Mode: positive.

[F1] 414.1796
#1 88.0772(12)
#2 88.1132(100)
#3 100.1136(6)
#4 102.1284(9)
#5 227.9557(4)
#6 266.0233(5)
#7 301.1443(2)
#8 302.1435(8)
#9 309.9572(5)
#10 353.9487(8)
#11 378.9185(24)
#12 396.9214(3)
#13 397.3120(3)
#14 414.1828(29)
By mass alone: 102.1284 C6H16N+, 88.1132 C5H14N+. RT 931 s.

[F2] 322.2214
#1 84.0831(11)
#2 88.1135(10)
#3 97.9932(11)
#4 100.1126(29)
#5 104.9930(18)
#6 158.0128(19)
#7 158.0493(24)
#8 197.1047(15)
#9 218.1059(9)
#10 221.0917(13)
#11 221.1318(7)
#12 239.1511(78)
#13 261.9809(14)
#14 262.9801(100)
By mass alone: 100.1126 C6H14N+. RT 777 s.

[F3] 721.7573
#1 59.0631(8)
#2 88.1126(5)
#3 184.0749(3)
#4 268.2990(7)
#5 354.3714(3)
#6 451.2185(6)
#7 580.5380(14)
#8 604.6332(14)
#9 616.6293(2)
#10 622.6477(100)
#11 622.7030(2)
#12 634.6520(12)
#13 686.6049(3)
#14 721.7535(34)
Candidate ion formulas, none certain: C47H97N2O2+, score 0.21. RT 542 s.

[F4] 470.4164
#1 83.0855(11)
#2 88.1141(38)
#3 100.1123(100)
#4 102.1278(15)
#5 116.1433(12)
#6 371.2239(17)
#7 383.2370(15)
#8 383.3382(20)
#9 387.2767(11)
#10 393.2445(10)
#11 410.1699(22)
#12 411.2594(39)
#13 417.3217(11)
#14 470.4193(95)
By mass alone: 116.1433 C7H18N+, 102.1278 C6H16N+, 100.1123 C6H14N+, 83.0855 C6H11+. RT 988 s.

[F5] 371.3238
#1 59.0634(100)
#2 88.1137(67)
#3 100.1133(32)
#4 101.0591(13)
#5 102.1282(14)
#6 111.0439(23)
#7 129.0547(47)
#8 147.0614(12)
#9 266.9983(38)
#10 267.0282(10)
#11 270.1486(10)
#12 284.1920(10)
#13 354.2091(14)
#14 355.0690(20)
By mass alone: 102.1282 C6H16N+, 100.1133 C6H14N+. RT 813 s.

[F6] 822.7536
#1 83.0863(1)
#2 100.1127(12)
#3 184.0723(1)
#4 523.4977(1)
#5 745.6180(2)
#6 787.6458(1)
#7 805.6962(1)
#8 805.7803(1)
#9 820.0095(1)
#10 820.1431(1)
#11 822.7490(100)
By mass alone: 100.1127 C6H14N+, 83.0863 C6H11+. RT 587 s.

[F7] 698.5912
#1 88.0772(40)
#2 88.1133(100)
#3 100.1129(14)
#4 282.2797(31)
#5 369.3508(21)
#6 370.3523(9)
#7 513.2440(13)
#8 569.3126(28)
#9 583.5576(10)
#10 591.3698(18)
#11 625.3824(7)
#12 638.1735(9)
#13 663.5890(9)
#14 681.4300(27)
By mass alone: 100.1129 C6H14N+, 88.1133 C5H14N+. RT 498 s.

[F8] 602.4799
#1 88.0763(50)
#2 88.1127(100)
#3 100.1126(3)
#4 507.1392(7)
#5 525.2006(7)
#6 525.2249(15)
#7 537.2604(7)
By mass alone: 88.1127 C5H14N+, 88.0763 C4H10NO+. Candidate ion formulas, none certain: C37H64NO5+, score 0.13. RT 978 s.

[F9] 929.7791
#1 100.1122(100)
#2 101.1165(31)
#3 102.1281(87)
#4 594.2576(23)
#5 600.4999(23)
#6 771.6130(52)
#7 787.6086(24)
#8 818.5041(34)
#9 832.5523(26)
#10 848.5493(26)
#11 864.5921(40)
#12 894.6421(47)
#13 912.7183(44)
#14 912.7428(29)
By mass alone: 102.1281 C6H16N+, 100.1122 C6H14N+. RT 596 s.

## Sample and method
Organism: Homo sapiens
Clinical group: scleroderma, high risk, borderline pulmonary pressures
Material: plasma
Method: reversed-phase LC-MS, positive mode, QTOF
Treatment: peak exercise
Title: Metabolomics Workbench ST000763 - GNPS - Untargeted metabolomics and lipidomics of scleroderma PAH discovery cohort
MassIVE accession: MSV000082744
